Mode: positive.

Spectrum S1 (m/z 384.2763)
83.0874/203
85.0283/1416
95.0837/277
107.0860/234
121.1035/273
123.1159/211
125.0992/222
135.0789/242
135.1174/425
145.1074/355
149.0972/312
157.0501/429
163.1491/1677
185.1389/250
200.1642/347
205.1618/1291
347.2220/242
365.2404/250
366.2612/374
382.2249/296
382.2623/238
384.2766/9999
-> Ion formula probably C21H38NO5+. (p = 0.64). Elutes at 5.1 min.
Fragment ions: 83.0874: C6H11+ | 85.0283: C4H5O2+ | 107.0860: C8H11+ | 121.1035: C9H13+ | 123.1159: C9H15+ | 135.1174: C10H15+ | 149.0972: C10H13O+ | 157.0501: C7H9O4+ | 163.1491: C12H19+ | 200.1642: C11H22NO2+ | 205.1618: C14H21O+ | 384.2766: C21H38NO5+ precursor

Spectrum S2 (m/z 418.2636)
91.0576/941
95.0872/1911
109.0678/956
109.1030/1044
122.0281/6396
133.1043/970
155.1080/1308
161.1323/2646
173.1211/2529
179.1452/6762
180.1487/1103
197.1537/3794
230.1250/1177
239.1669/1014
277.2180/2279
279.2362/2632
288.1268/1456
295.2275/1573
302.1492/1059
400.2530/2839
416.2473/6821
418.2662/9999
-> Ion formula probably C21H40NO5S+. (p = 0.57). Elutes at 5.1 min.
Fragment ions: 91.0576: C4H11S+ | 95.0872: C7H11+ | 109.1030: C8H13+ | 122.0281: C3H8NO2S+ | 133.1043: C7H17S+ | 155.1080: C9H15O2+ | 161.1323: C12H17+ | 179.1452: C12H19O+ | 197.1537: C12H21O2+ | 230.1250: C11H20NO2S+ | 239.1669: C14H23O3+ | 277.2180: C18H29O2+ | 279.2362: C18H31O2+ | 288.1268: C13H22NO4S+ | 295.2275: C18H31O3+ | 400.2530: C21H38NO4S+ | 418.2662: C21H40NO5S+ precursor

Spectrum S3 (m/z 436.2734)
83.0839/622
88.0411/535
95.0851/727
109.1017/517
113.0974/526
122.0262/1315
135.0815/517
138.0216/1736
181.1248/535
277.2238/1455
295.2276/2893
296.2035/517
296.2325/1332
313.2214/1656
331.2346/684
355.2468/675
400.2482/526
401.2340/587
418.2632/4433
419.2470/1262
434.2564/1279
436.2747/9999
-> Ion formula probably C21H42NO6S+. This ion alone may not settle the call. (p = 0.64). Elutes at 5.1 min.
Fragment ions: 88.0411: C3H6NO2+ | 95.0851: C7H11+ | 109.1017: C8H13+ | 113.0974: C7H13O+ | 135.0815: C9H11O+ | 138.0216: C3H8NO3S+ | 181.1248: C11H17O2+ | 277.2238: C15H33O2S+ | 295.2276: C18H31O3+ | 313.2214: C18H33O2S+ | 331.2346: C18H35O3S+ | 355.2468: C20H35O5+ | 401.2340: C21H37O5S+ | 418.2632: C21H40NO5S+ | 419.2470: C21H39O6S+ | 436.2747: C21H42NO6S+ precursor

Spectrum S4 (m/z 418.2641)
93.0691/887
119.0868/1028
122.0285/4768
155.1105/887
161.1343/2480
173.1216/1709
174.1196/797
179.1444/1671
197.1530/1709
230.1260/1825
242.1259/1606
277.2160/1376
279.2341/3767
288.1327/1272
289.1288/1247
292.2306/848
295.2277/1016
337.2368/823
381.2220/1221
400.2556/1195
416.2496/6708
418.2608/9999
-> Ion formula probably C21H40NO5S+. A better scan would help confirm this. (p = 0.75). Elutes at 5.1 min.
Fragment ions: 93.0691: C7H9+ | 119.0868: C9H11+ | 122.0285: C3H8NO2S+ | 161.1343: C12H17+ | 179.1444: C12H19O+ | 197.1530: C12H21O2+ | 277.2160: C18H29O2+ | 279.2341: C18H31O2+ | 295.2277: C18H31O3+ | 337.2368: C20H33O4+ | 400.2556: C21H38NO4S+ | 418.2608: C21H40NO5S+ precursor

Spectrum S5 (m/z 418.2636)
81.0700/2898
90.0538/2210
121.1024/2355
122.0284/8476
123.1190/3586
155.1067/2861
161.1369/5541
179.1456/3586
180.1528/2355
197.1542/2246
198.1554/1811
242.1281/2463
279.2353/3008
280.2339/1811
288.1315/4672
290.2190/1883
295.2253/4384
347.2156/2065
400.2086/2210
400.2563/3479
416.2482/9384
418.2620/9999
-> Ion formula probably C21H40NO5S+. A better scan would help confirm this. (p = 0.85). Elutes at 5.2 min.
Candidates, with the chance of each: CC(O)C1CCC2C3CCC4CC(OS(=O)(=O)O)CCC4(C)C3CCC12C as [M+NH4]+ (0.04) | CCCCCCCCCCCCC=CC(SCC(N)C(=O)O)C(O)CC(=O)O as [M+H]+ (0.03) | CCCCCC(CC(=O)CCCCCCCCCC(=O)O)SCC(N)C(=O)O as [M+H]+ (in silico) (0.03) | other (0.90)
Fragment ions: 81.0700: C6H9+ | 90.0538: C3H8NO2+ | 121.1024: C9H13+ | 122.0284: C3H8NO2S+ | 123.1190: C9H15+ | 155.1067: C9H15O2+ | 161.1369: C9H21S+ | 179.1456: C12H19O+ | 197.1542: C12H21O2+ | 279.2353: C18H31O2+ | 288.1315: C13H22NO4S+ | 290.2190: C15H32NO2S+ | 295.2253: C18H31O3+ | 400.2563: C21H38NO4S+ | 418.2620: C21H40NO5S+ precursor

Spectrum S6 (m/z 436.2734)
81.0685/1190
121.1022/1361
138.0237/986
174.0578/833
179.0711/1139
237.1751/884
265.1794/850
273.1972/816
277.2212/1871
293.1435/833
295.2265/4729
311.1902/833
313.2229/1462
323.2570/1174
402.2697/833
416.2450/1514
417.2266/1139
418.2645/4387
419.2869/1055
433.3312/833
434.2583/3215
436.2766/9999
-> Ion formula probably C21H42NO6S+. This ion alone may not settle the call. (p = 0.62). Elutes at 5.2 min.
Fragment ions: 121.1022: C9H13+ | 138.0237: C3H8NO3S+ | 179.0711: C10H11O3+ | 293.1435: C13H25O5S+ | 295.2265: C18H31O3+ | 311.1902: C14H31O5S+ | 313.2229: C18H33O2S+ | 323.2570: C20H35O3+ | 418.2645: C21H40NO5S+ | 436.2766: C21H42NO6S+ precursor

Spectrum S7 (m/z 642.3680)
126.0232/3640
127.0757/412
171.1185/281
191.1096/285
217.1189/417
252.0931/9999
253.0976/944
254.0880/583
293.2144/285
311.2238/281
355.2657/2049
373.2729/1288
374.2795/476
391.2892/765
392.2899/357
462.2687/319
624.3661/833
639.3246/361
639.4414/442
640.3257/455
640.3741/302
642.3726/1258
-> Ion formula probably C33H56NO9S+. A better scan would help confirm this. (p = 0.82). Elutes at 5.2 min.
Fragment ions: 126.0232: C2H8NO3S+ | 127.0757: C7H11O2+ | 252.0931: C9H18NO5S+ | 373.2729: C24H37O3+ | 624.3661: C33H54NO8S+ | 642.3726: C33H56NO9S+ precursor

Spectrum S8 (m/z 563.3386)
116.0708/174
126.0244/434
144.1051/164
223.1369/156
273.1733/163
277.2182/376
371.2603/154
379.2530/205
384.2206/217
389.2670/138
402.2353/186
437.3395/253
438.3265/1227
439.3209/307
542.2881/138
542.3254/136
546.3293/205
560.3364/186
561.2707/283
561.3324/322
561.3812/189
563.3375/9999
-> Ion formula probably C27H51N2O8S+. A better scan would help confirm this. (p = 0.65). Elutes at 5.2 min.
Candidates for C27H50N2O8S [M+H]+, with the chance of each: C[N+](C)(C)CC(CC(=O)[O-])OC(=O)CCCCCCCC=CCCCCCCCC(=O)NCCS(=O)(=O)O (in silico) (0.10) | other (0.90)
Fragment ions: 116.0708: C5H10NO2+ | 126.0244: C2H8NO3S+ | 273.1733: C14H25O5+ | 384.2206: C20H34NO4S+ | 402.2353: C20H36NO5S+ | 563.3375: C27H51N2O8S+ precursor

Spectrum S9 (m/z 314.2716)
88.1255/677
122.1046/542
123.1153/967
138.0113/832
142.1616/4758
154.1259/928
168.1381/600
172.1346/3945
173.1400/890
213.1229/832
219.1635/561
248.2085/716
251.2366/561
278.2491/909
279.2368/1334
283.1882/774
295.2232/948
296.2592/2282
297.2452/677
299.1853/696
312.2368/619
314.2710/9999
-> Ion formula probably C18H36NO3+. Elutes at 5.2 min.

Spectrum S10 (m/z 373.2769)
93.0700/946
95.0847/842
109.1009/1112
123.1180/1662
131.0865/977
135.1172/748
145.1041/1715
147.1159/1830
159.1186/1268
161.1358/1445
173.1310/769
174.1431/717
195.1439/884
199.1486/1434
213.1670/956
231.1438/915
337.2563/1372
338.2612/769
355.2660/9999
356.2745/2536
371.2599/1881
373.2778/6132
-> Ion formula probably C24H37O3+. (p = 0.86). Elutes at 5.2 min.
Fragment ions: 93.0700: C7H9+ | 95.0847: C7H11+ | 109.1009: C8H13+ | 123.1180: C9H15+ | 131.0865: C10H11+ | 135.1172: C10H15+ | 147.1159: C11H15+ | 159.1186: C12H15+ | 199.1486: C15H19+ | 213.1670: C16H21+ | 337.2563: C24H33O+ | 355.2660: C24H35O2+ | 373.2778: C24H37O3+ precursor

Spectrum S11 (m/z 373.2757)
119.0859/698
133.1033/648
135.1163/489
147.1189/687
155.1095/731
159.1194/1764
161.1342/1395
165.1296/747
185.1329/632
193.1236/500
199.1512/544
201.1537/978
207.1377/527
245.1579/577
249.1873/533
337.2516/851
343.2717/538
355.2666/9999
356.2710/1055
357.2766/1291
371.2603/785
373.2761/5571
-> Ion formula probably C24H37O3+. (p = 0.90). Elutes at 5.2 min.
Fragment ions: 119.0859: C9H11+ | 133.1033: C10H13+ | 135.1163: C10H15+ | 147.1189: C11H15+ | 155.1095: C9H15O2+ | 159.1194: C12H15+ | 161.1342: C12H17+ | 165.1296: C11H17O+ | 185.1329: C14H17+ | 193.1236: C12H17O2+ | 199.1512: C15H19+ | 207.1377: C13H19O2+ | 245.1579: C16H21O2+ | 249.1873: C16H25O2+ | 337.2516: C24H33O+ | 355.2666: C24H35O2+ | 373.2761: C24H37O3+ precursor

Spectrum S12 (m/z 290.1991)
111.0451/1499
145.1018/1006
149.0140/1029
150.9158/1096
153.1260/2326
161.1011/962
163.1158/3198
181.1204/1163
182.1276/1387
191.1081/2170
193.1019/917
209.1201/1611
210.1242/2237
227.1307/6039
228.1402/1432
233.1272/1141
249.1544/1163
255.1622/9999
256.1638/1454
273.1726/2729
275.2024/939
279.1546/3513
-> Ion formula probably C14H28NO5+. A better scan would help confirm this. (p = 0.84). Elutes at 5.2 min.
Fragment ions: 111.0451: C6H7O2+ | 145.1018: C11H13+ | 191.1081: C12H15O2+ | 209.1201: C12H17O3+ | 227.1307: C12H19O4+ | 255.1622: C14H23O4+ | 273.1726: C14H25O5+

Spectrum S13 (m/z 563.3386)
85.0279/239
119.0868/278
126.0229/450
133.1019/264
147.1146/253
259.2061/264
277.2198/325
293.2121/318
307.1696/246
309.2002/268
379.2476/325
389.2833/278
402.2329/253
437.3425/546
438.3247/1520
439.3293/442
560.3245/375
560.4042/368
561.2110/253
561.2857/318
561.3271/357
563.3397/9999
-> Ion formula probably C27H51N2O8S+. A better scan would help confirm this. (p = 0.60). Elutes at 5.2 min.
Candidates for C27H50N2O8S [M+H]+, with the chance of each: C[N+](C)(C)CC(CC(=O)[O-])OC(=O)CCCCCCCC=CCCCCCCCC(=O)NCCS(=O)(=O)O (in silico) (0.10) | other (0.90)
Fragment ions: 85.0279: C4H5O2+ | 119.0868: C9H11+ | 126.0229: C2H8NO3S+ | 133.1019: C10H13+ | 147.1146: C6H15N2O2+ | 389.2833: C20H41N2O3S+ | 402.2329: C20H36NO5S+ | 563.3397: C27H51N2O8S+ precursor

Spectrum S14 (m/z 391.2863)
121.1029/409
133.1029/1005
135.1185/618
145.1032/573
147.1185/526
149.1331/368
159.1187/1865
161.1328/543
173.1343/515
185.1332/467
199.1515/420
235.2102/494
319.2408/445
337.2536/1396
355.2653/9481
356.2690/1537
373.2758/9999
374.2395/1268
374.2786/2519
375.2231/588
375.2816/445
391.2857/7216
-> [M+H-H2O]+ of C24H40O5; a weak lead is cholic acid, CC(CCC(=O)O)C1CCC2C3C(O)CC4CC(O)CCC4(C)C3CC(O)C12C or something close to it. (p = 0.58). Elutes at 5.3 min.
Candidates, with the chance of each: 3beta-Hydroxy-11-oxo-5beta-cholan-24-oic Acid, CC(CCC(=O)O)C1CCC2C3CCC4CC(O)CCC4(C)C3C(=O)CC12C as [M+H]+ (0.06) | cholic acid, CC(CCC(=O)O)C1CCC2C3C(O)CC4CC(O)CCC4(C)C3CC(O)C12C as [M+H-H2O]+ (0.04) | 3a,7k-chenodeoxy-cholic-acid, CC(CCC(=O)O)C1CCC2C3C(=O)CC4CC(O)CCC4(C)C3CCC12C as [M+H]+ (0.04) | other (0.86)
Fragment ions: 121.1029: C9H13+ | 133.1029: C10H13+ | 135.1185: C10H15+ | 145.1032: C11H13+ | 147.1185: C11H15+ | 159.1187: C12H15+ | 161.1328: C12H17+ | 173.1343: C13H17+ | 185.1332: C14H17+ | 199.1515: C15H19+ | 319.2408: C24H31+ | 337.2536: C24H33O+ | 355.2653: C24H35O2+ | 373.2758: C24H37O3+ | 391.2857: C24H39O4+ precursor

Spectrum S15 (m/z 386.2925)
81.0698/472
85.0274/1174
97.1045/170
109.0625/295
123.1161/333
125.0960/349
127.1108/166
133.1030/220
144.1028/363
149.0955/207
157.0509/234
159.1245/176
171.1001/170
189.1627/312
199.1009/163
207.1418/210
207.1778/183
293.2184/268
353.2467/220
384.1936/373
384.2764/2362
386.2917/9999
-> Ion formula probably C21H40NO5+. A better scan would help confirm this. Elutes at 5.3 min.

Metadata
Organism: Mus musculus
Instrument: maXis
Preparation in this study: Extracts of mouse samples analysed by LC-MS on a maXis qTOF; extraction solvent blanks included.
Genotype: Cd8a knockout
Model: MUP-uPA
Dataset: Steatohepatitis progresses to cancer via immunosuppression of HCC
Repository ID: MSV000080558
